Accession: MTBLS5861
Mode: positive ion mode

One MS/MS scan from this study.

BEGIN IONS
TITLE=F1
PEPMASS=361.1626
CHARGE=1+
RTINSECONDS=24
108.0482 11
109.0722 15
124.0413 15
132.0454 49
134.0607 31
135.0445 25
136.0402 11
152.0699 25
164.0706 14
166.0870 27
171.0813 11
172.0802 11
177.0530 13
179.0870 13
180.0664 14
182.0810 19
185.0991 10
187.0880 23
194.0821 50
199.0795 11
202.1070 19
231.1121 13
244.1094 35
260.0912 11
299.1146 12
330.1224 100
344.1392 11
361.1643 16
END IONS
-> Unknown.
